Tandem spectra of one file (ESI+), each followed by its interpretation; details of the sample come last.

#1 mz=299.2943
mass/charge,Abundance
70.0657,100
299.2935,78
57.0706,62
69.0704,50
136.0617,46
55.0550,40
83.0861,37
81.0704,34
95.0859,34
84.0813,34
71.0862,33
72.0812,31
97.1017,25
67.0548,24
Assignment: By mass alone: 97.1017 C7H13+, 95.0859 C7H11+, 84.0813 C5H10N+, 83.0861 C6H11+, 81.0704 C6H9+, 72.0812 C4H10N+, 71.0862 C5H11+, 70.0657 C4H8N+, 69.0704 C5H9+, 67.0548 C5H7+, 57.0706 C4H9+, 55.0550 C4H7+. No formula scored well. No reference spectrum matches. RT = 1.9 min

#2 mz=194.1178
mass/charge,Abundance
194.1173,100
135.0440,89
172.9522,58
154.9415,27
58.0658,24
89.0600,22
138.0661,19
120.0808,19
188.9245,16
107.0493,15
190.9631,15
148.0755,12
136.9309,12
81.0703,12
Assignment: C11H16NO2+; most likely C11H15NO2 as [M+H]+. No structure assigned. RT = 1.9 min.
Peak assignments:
  58.0658 C3H8N+
  81.0703 C6H9+
  107.0493 C7H7O+ (C4H9NO lost)
  120.0808 C8H10N+ (C3H6O2 lost)
  135.0440 C8H7O2+ (C3H9N lost)
  148.0755 C9H10NO+ (C2H6O lost)
  194.1173 C11H16NO2+ (precursor)

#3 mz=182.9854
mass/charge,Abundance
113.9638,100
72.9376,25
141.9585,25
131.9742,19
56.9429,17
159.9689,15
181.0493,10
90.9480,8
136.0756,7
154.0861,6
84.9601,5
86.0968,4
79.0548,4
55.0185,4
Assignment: Probably not a sample metabolite as such: iron adduct ion, FeC5H7N2O2+. RT = 1.9 min

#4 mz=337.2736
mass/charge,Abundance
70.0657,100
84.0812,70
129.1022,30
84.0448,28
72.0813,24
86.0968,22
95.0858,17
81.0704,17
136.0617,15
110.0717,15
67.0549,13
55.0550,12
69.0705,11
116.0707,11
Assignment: By mass alone: 116.0707 C5H10NO2+, 95.0858 C7H11+, 86.0968 C5H12N+, 84.0812 C5H10N+, 84.0448 C4H6NO+, 81.0704 C6H9+, 72.0813 C4H10N+, 70.0657 C4H8N+, 69.0705 C5H9+, 67.0549 C5H7+, 55.0550 C4H7+. No formula scored well. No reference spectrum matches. RT = 1.9 min

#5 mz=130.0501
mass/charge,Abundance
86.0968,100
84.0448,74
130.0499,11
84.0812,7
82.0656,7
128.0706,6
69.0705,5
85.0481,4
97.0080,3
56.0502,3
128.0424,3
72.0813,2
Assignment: Composition C5H8NO3+; not identified further. Much of the strong signal is not assigned to this ion. RT = 1.9 min

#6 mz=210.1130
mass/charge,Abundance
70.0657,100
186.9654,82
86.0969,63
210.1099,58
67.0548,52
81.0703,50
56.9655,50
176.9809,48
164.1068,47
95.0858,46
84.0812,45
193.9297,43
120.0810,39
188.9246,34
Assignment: Neutral losses: C5H7NO3 to 81.0703. By mass alone: 120.0810 C8H10N+, 95.0858 C7H11+, 86.0969 C5H12N+, 84.0812 C5H10N+, 81.0703 C6H9+, 70.0657 C4H8N+, 67.0548 C5H7+. No formula scored well. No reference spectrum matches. RT = 2.0 min

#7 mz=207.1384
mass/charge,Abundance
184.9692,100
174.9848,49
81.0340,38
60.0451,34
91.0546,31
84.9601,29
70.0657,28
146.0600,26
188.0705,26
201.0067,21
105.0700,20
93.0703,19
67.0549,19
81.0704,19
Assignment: By mass alone: 105.0700 C8H9+, 93.0703 C7H9+, 91.0546 C7H7+, 81.0704 C6H9+, 81.0340 C5H5O+, 70.0657 C4H8N+, 67.0549 C5H7+. No formula scored well. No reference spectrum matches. RT = 2.0 min

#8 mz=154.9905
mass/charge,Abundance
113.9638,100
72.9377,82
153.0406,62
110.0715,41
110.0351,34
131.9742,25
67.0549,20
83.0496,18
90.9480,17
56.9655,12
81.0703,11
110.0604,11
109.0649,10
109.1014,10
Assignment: Probably not a sample metabolite as such: iron adduct ion, FeC4H7N2O+. RT = 2.0 min

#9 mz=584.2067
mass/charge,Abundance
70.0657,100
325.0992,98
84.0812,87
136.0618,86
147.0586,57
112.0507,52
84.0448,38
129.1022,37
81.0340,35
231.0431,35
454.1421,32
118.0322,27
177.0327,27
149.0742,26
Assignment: Best ion formula, uncertain: C21H38N5O10S2+. RT = 2.0 min.
Chance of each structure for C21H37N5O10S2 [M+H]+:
  CC(C)(CO)C(O)C(=O)NCCC(=O)NCCSSCC(NC(=O)CCC(N)C(=O)O)C(=O)NCC(=O)O (in silico), p=0.16
  not listed, p=0.84
Peak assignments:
  70.0657 C4H8N+
  81.0340 C5H5O+
  84.0448 C4H6NO+
  84.0812 C5H10N+
  112.0507 C4H6N3O+
  118.0322 C4H8NOS+
  129.1022 C6H13N2O+
  136.0618 C5H6N5+
  147.0586 C5H11N2OS+
  149.0742 C5H13N2OS+
  177.0327 C5H9N2O3S+

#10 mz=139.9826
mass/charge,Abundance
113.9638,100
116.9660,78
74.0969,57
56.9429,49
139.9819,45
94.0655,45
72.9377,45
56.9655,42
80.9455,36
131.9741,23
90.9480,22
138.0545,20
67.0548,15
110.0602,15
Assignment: Reads as inorganic or metal-containing ion. RT = 2.0 min

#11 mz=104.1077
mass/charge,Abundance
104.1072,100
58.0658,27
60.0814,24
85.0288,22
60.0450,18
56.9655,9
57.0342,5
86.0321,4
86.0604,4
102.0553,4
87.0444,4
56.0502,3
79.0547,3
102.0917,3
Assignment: Best ion formula, uncertain: C5H14NO+. RT = 2.0 min.
Peak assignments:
  56.0502 C3H6N+ (C2H8O lost)
  57.0342 C3H5O+ (C2H9N lost)
  58.0658 C3H8N+ (C2H6O lost)
  60.0450 C2H6NO+ (C3H8 lost)
  60.0814 C3H10N+ (C2H4O lost)
  104.1072 C5H14NO+ (precursor)

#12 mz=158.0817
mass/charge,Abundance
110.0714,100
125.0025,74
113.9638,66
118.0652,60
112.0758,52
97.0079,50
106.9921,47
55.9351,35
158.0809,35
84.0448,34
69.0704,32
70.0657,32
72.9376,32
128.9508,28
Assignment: Best ion formula, uncertain: C7H12NO3+. A better scan would help confirm this. Much of the strong signal is not assigned to this ion. RT = 2.0 min

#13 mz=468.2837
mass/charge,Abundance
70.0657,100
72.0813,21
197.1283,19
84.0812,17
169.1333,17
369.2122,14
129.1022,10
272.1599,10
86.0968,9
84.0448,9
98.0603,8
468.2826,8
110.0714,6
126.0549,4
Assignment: By mass alone: 110.0714 C5H8N3+, 98.0603 C5H8NO+, 86.0968 C5H12N+, 84.0812 C5H10N+, 84.0448 C4H6NO+, 72.0813 C4H10N+, 70.0657 C4H8N+. No formula scored well. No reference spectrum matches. RT = 2.1 min

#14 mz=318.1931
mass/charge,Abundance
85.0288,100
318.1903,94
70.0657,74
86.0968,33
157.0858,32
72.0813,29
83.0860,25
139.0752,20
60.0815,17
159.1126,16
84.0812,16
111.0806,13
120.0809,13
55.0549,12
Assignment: Tentatively the lipid CAR 8:1;O2 (C15H27NO6, [M+H]+). RT = 2.2 min.
Peak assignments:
  55.0549 C4H7+
  60.0815 C3H10N+
  70.0657 C4H8N+
  72.0813 C4H10N+
  83.0860 C6H11+
  84.0812 C5H10N+
  85.0288 C4H5O2+
  86.0968 C5H12N+
  111.0806 C7H11O+
  120.0809 C8H10N+
  139.0752 C8H11O2+
  157.0858 C8H13O3+
  318.1903 C15H28NO6+ (precursor)

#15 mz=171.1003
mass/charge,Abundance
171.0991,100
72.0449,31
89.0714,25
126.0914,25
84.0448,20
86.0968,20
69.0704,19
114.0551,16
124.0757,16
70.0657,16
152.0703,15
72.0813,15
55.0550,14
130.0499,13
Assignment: By mass alone: 114.0551 C5H8NO2+, 69.0704 C5H9+, 55.0550 C4H7+. No formula scored well. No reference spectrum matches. RT = 2.2 min

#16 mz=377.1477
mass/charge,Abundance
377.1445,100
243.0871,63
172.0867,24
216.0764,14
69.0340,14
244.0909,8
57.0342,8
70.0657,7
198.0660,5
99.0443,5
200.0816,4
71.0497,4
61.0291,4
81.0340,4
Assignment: Likely Riboflavin, Cc1cc2nc3c(=O)[nH]c(=O)nc-3n(CC(O)C(O)C(O)CO)c2cc1C (C17H20N4O6, [M+H]+). Class: Pteridines and derivatives. RT = 2.2 min.
Chance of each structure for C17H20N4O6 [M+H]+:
  Riboflavin, Cc1cc2nc3c(=O)[nH]c(=O)nc-3n(CC(O)C(O)C(O)CO)c2cc1C, p=0.88
  not listed, p=0.12
Peak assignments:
  57.0342 C3H5O+
  61.0291 C2H5O2+
  69.0340 C4H5O+
  70.0657 C4H8N+
  71.0497 C4H7O+
  81.0340 C5H5O+
  99.0443 C5H7O2+
  172.0867 C10H10N3+
  198.0660 C11H8N3O+
  200.0816 C11H10N3O+
  216.0764 C11H10N3O2+
  377.1445 C17H21N4O6+ (precursor)

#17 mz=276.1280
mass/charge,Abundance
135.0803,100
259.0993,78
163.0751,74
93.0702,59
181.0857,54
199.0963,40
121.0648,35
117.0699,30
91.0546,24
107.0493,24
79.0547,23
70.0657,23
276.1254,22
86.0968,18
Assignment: Best ion formula, uncertain: C12H22NO4S+. RT = 2.2 min.
Peak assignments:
  79.0547 C6H7+
  91.0546 C7H7+
  93.0702 C7H9+
  107.0493 C7H7O+
  117.0699 C9H9+
  121.0648 C8H9O+
  135.0803 C9H11O+
  163.0751 C10H11O2+
  181.0857 C10H13O3+ (C2H9NOS lost)
  199.0963 C10H15O4+ (C2H7NS lost)
  259.0993 C12H19O4S+ (NH3 lost)
  276.1254 C12H22NO4S+ (precursor)

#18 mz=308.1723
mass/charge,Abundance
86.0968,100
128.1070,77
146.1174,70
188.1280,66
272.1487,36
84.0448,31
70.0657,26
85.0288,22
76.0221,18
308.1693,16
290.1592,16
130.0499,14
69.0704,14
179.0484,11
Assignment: By mass alone: 130.0499 C5H8NO3+, 86.0968 C5H12N+, 85.0288 C4H5O2+, 84.0448 C4H6NO+, 70.0657 C4H8N+, 69.0704 C5H9+. No formula scored well. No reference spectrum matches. RT = 2.3 min

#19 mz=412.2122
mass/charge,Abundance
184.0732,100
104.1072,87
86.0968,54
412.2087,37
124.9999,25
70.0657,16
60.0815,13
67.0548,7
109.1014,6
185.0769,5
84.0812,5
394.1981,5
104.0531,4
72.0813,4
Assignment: Tentatively the lipid LPC 9:1;O (C17H34NO8P, [M+H]+). RT = 2.3 min.
Peak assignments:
  60.0815 C3H10N+
  67.0548 C5H7+
  70.0657 C4H8N+
  84.0812 C5H10N+
  86.0968 C5H12N+
  104.1072 C5H14NO+
  109.1014 C8H13+
  124.9999 C2H6O4P+
  184.0732 C5H15NO4P+
  394.1981 C17H33NO7P+ (H2O lost)
  412.2087 C17H35NO8P+ (precursor)

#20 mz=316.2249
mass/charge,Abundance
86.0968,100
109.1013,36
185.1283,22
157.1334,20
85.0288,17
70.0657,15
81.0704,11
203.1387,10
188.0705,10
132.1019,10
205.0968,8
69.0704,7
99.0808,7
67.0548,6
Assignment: [M+H]+ of C15H29N3O4; a weak lead is Ala-Leu-Ile, CCC(C)C(NC(=O)C(CC(C)C)NC(=O)C(C)N)C(=O)O or something close to it. RT = 2.3 min.
Peak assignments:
  67.0548 C5H7+
  69.0704 C5H9+
  70.0657 C4H8N+
  81.0704 C6H9+
  85.0288 C4H5O2+
  86.0968 C5H12N+
  99.0808 C6H11O+
  109.1013 C8H13+
  132.1019 C6H14NO2+
  157.1334 C8H17N2O+
  185.1283 C9H17N2O2+
  203.1387 C9H19N2O3+

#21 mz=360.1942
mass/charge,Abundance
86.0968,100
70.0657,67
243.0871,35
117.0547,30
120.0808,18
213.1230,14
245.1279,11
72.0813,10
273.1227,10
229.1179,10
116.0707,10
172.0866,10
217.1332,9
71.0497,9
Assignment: By mass alone: 172.0866 C10H10N3+, 120.0808 C8H10N+, 117.0547 C5H9O3+, 116.0707 C5H10NO2+, 86.0968 C5H12N+, 72.0813 C4H10N+, 71.0497 C4H7O+, 70.0657 C4H8N+. No formula scored well. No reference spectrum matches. RT = 2.3 min

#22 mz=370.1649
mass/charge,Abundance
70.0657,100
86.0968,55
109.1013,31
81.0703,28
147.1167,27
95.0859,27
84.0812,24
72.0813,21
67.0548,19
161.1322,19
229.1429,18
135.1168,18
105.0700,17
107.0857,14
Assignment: Candidate ion formulas, none certain: C21H24NO5+ (score 0.89, explains 96%). Assuming C21H24NO5+: assigned ions: 161.1322 C12H17+, 147.1167 C11H15+, 135.1168 C10H15+, 109.1013 C8H13+, 107.0857 C8H11+, 105.0700 C8H9+, 95.0859 C7H11+, 86.0968 C5H12N+, 84.0812 C5H10N+, 81.0703 C6H9+, 72.0813 C4H10N+, 70.0657 C4H8N+, 67.0548 C5H7+. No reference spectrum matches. RT = 2.3 min

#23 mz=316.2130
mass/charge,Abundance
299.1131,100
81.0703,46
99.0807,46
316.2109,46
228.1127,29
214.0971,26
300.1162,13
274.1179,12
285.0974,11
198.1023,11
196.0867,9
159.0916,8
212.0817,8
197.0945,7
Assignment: Best ion formula, uncertain: C16H30NO5+. A better scan would help confirm this. Much of the strong signal is not assigned to this ion. RT = 2.3 min

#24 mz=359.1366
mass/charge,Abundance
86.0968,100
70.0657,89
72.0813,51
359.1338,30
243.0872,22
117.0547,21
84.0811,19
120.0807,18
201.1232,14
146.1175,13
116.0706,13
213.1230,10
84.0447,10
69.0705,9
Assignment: By mass alone: 120.0807 C8H10N+, 117.0547 C5H9O3+, 116.0706 C5H10NO2+, 86.0968 C5H12N+, 84.0811 C5H10N+, 84.0447 C4H6NO+, 72.0813 C4H10N+, 70.0657 C4H8N+, 69.0705 C5H9+. No formula scored well. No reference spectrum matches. RT = 2.3 min

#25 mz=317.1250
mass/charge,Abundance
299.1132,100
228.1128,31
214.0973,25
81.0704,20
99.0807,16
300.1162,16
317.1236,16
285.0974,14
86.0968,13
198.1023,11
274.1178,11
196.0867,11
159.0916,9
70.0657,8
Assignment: C15H17N4O4+; most likely C15H16N4O4 as [M+H]+. No structure assigned. A better scan would help confirm this. RT = 2.4 min.
Peak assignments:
  70.0657 C4H8N+
  81.0704 C6H9+
  86.0968 C5H12N+
  99.0807 C6H11O+
  159.0916 C10H11N2+
  196.0867 C12H10N3+
  198.1023 C12H12N3+
  214.0973 C12H12N3O+
  228.1128 C13H14N3O+ (C2H3NO3 lost)
  274.1178 C14H16N3O3+ (HNCO lost)
  285.0974 C14H13N4O3+ (CH4O lost)
  299.1132 C15H15N4O3+ (H2O lost)
  317.1236 C15H17N4O4+ (precursor)

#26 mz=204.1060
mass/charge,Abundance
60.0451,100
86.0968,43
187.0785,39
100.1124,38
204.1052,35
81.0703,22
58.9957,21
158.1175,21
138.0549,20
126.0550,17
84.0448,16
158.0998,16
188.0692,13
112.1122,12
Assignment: C9H18NO2S+; most likely C9H17NO2S as [M+H]+. No structure assigned. A better scan would help confirm this. RT = 2.4 min.
Chance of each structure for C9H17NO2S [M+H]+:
  2-pentyl-1,3-thiazolidine-4-carboxylic acid, CCCCCC1NC(C(=O)O)CS1, p=0.27
  2-pentan-2-yl-1,3-thiazolidine-4-carboxylic acid, CCCC(C)C1NC(C(=O)O)CS1, p=0.04
  not listed, p=0.69
Peak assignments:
  58.9957 C2H3S+
  60.0451 C2H6NO+
  81.0703 C6H9+
  84.0448 C4H6NO+
  86.0968 C5H12N+
  100.1124 C6H14N+
  112.1122 C7H14N+ (C2H4O2S lost)
  126.0550 C6H8NO2+ (C3H10S lost)
  158.0998 C8H16NS+ (CH2O2 lost)
  158.1175 C8H16NO2+ (CH2S lost)
  187.0785 C9H15O2S+ (NH3 lost)
  204.1052 C9H18NO2S+ (precursor)

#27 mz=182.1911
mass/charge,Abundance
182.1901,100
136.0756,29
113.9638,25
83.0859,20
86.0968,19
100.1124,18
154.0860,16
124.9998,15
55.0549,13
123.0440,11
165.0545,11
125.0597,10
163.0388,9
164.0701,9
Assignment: Best ion formula, uncertain: C12H24N+. A better scan would help confirm this. RT = 2.4 min

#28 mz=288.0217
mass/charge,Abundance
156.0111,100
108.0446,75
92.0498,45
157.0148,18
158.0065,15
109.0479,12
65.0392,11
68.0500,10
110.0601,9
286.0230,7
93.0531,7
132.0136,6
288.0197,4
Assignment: Tentatively Cc1onc(NS(=O)(=O)c2ccc(N)cc2)c1Cl (C10H10ClN3O3S, [M+H]+). A better scan would help confirm this. RT = 2.4 min.
Chance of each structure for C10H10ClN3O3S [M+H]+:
  Cc1onc(NS(=O)(=O)c2ccc(N)cc2)c1Cl, p=0.52
  not listed, p=0.48
Peak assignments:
  65.0392 C5H5+
  68.0500 C4H6N+
  92.0498 C6H6N+
  108.0446 C6H6NO+
  110.0601 C6H8NO+
  156.0111 C6H6NO2S+
  288.0197 C10H11ClN3O3S+ (precursor)

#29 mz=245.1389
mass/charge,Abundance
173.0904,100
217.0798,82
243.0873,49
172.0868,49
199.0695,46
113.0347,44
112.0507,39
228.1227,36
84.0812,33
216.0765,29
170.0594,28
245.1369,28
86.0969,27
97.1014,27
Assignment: By mass alone: 172.0868 C10H10N3+, 112.0507 C4H6N3O+, 97.1014 C7H13+, 86.0969 C5H12N+, 84.0812 C5H10N+. No formula scored well. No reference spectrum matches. RT = 2.4 min

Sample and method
Source: Mus musculus
Instrument: Q Exactive Plus
Preparation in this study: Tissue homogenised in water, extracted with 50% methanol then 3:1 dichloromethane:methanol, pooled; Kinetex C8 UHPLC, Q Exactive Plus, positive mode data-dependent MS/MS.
Run details: time: 17 days after infection; strain: C3H/HeJ; material: liver; treatment: infected, carnitine; method: C8 column, positive mode, Q Exactive Plus; health: acute Chagas disease
Dataset: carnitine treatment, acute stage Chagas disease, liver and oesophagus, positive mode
